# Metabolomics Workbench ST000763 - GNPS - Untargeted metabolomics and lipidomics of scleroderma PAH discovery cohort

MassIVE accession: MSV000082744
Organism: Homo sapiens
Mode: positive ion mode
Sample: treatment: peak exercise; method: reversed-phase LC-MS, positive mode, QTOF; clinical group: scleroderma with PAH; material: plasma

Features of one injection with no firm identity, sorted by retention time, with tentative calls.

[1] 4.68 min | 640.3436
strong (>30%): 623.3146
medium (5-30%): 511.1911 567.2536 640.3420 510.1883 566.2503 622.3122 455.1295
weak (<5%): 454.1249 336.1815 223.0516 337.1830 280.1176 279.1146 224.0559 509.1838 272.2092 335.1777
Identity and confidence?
Losses from the precursor: NH3 to 623.3146. Ranked ion formulas (unconfirmed): C31H50N3O11+, score 0.22. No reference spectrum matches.

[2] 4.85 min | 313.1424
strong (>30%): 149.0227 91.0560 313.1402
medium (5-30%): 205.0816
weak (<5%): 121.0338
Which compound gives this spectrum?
Composition C19H21O4+; not identified further. This scan alone may not settle the call.

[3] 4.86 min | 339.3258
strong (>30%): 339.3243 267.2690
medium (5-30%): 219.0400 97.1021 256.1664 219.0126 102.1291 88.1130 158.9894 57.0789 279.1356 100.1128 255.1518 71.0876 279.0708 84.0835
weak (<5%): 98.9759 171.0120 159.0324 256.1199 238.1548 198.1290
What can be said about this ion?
Ion formula probably C22H43O2+.

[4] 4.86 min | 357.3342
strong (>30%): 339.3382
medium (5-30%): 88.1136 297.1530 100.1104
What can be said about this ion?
Composition C22H45O3+; not identified further. This scan alone may not settle the call.

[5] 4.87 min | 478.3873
strong (>30%): 88.1134 [C5H14N+] 478.3923 [precursor] 88.0766 [C4H10NO+]
weak (<5%): 59.0625 149.0303
Annotation?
Ion formula probably C29H52NO4+. This scan alone may not settle the call. Confidence 0.83.

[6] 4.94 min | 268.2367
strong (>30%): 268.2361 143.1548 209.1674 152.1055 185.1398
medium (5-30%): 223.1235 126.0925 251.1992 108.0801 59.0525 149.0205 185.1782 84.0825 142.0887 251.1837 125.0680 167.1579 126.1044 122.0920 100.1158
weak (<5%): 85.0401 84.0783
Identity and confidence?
By mass alone: 143.1548 C8H19N2+. Formula: undetermined. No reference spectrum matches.

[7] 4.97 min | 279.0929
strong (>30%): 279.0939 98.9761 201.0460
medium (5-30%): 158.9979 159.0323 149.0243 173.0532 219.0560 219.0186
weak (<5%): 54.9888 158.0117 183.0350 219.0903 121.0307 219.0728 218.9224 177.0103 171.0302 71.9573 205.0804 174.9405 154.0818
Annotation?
Composition C18H16OP+; not identified further.

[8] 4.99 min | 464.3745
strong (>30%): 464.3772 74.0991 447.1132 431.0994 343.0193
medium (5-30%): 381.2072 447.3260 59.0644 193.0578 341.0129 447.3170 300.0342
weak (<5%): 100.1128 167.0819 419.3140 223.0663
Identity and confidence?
Ion formula probably C28H50NO4+. This scan alone may not settle the call.

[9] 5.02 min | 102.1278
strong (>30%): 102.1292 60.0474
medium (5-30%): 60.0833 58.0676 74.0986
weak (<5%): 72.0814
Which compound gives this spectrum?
Ion formula probably C6H16N+.

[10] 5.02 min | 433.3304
strong (>30%): 433.3310 [precursor] 149.0221 [C8H5O3+]
medium (5-30%): 85.1034 57.0739 141.1625 71.0865 [C5H11+] 127.1471 [C9H19+] 275.1677 99.1161 [C7H15+] 167.0345 [C8H7O4+]
weak (<5%): 289.1811 [C18H25O3+] 293.1806 293.1665 119.0812 71.0954 121.0227 416.1991 89.0580 345.0570
Identity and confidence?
Composition C27H45O4+; not identified further. This scan alone may not settle the call. Confidence 0.96.

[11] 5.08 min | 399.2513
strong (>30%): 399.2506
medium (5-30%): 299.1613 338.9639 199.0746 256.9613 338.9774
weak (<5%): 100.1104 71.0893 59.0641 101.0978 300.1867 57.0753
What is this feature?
[M+H]+ of C18H39O7P: Tri(butoxyethyl)phosphate, CCCCOCCOP(=O)(OCCOCCCC)OCCOCCCC, or an isomer much like it.

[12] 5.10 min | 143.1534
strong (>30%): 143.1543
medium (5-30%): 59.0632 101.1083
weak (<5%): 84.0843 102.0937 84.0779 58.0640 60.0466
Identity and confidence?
C8H19N2+; most likely C8H18N2 as [M+H]+. No structure assigned.

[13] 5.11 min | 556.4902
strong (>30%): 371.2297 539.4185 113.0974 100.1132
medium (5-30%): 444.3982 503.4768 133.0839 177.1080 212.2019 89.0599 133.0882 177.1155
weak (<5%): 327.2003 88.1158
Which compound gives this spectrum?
By mass alone: 113.0974 C7H13O+, 100.1132 C6H14N+, 89.0599 C4H9O2+. Formula: undetermined. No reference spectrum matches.

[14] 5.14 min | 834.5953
strong (>30%): 834.5937 [precursor] 816.5812 [C44H82NO12+ (loss of H2O)] 492.4778 [C32H62NO2+]
medium (5-30%): 510.4897 [C32H64NO3+] 474.4677 [C32H60NO+] 236.2365 [C16H30N+] 264.2686 [C18H34N+]
weak (<5%): 654.5314 [C38H72NO7+] 462.4650 476.4833 749.4698 254.2494 282.2780
Which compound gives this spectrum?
Tentatively the lipid Hex2Cer 32:1;O2 (C44H83NO13, [M+H]+). Confidence 0.57.

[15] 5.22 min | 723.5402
strong (>30%): 723.5415 [precursor] 664.4684 [C36H68NNaO6P+ (loss of C3H9N)]
medium (5-30%): 540.4760
weak (<5%): 500.4829
What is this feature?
Tentatively the lipid SM 34:2;O2 (C39H77N2O6P, [M+Na]+). Confidence 0.55.

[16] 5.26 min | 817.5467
strong (>30%): 817.5472 [precursor] 219.1743 [C15H23O+] 564.3443 [C33H46N3O5+]
medium (5-30%): 782.5081 [C48H68N3O6+ (loss of H2O + NH3)] 688.3943 [C40H54N3O7+] 632.3342 [C36H46N3O7+] 346.1776 744.4573 [C44H62N3O7+ (loss of C4H11N)] 217.1586 [C15H21O+] 260.1648 [C16H22NO2+]
weak (<5%): 576.2701 163.1124 179.1064 759.5753 203.1432
Identity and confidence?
C48H73N4O7+; most likely C48H69N3O7 as [M+NH4]+. No structure assigned. Class: Benzene and substituted derivatives. Confidence 0.74.
Chance of each structure for C48H69N3O7 [M+NH4]+: CC(C)(C)c1cc(Cn2c(=O)n(Cc3cc(C(C)(C)C)c(O)c(C(C)(C)C)c3)c(=O)n(C(O)c3cc(C(C)(C)C)c(O)c(C(C)(C)C)c3)c2=O)cc(C(C)(C)C)c1O (in silico) (0.12) | CC(C)(C)c1cc(Cn2c(=O)n(Cc3cc(C(C)(C)C)c(O)c(C(C)(C)C)c3)c(=O)n(Cc3cc(C(C)(C)C)c(O)c(C(C)(C)CO)c3)c2=O)cc(C(C)(C)C)c1O (in silico) (0.04) | not listed (0.84)

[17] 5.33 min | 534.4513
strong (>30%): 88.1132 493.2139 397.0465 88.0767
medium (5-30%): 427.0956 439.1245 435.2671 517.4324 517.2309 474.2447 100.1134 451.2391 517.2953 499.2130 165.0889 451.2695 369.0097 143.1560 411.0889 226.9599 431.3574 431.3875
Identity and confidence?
Ion formula probably C33H60NO4+. This scan alone may not settle the call.

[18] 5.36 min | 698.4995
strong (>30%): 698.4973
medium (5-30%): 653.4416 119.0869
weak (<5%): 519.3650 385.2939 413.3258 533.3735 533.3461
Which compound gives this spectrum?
Losses from the precursor: C2H7N to 653.4416. By mass alone: 119.0869 C9H11+. Ranked ion formulas (unconfirmed): C42H68NO7+, score 0.35. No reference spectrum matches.

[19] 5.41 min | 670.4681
strong (>30%): 653.4397 [C40H61O7+ (loss of NH3)] 670.4662 [precursor]
medium (5-30%): 119.0861 [C9H11+] 533.3843 [C32H53O6+] 413.3253 [C24H45O5+]
weak (<5%): 515.3765 [C32H51O5+] 533.3480 515.3608 385.2907 519.3751
What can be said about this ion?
C40H64NO7+; most likely C40H60O7 as [M+NH4]+. No structure assigned. Confidence 0.79.
Chance of each structure for C40H60O7 [M+NH4]+: CCCCCCCCCCCCCCCCCC(=O)OCC(O)C1OC(c2ccc(C)cc2)OC2COC(c3ccc(C)cc3)OC21 (0.30) | CCCCCCCCCCCCCCCCCC(=O)OCC(O)C1OC(c2ccc(C)c(C)c2)OC2COC(c3ccccc3)OC21 (in silico) (0.03) | CCCCCCCCCCCCCCCC(=O)OCC(O)C1OC(c2ccc(CC)cc2)OC2COC(c3ccc(CC)cc3)OC21 (in silico) (0.03) | not listed (0.64)

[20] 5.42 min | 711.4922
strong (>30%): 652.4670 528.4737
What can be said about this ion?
Ion formula probably C42H67N2O7+. This ion alone may not settle the call. Confidence 0.78.

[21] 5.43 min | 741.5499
strong (>30%): 711.5347 682.4747 [C36H70NNaO7P+ (loss of C3H9N)] 713.5391 712.5516
medium (5-30%): 598.4926 459.2361 711.5567 723.5624 682.4300 642.4075 184.0705 653.4667 [C34H67N2NaO6P+ (loss of C5H12O)] 529.4644 724.4929 88.0839 155.0875 528.4705 89.1165 88.1149
weak (<5%): 313.2711 86.0930 654.4528
What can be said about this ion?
Ion formula probably C39H79N2NaO7P+. This scan alone may not settle the call. Confidence 0.74.

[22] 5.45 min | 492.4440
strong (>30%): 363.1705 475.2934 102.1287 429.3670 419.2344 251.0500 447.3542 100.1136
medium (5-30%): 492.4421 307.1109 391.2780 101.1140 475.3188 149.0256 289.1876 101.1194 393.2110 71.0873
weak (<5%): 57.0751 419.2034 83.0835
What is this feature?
Ion formula probably C31H58NO3+. This scan alone may not settle the call.
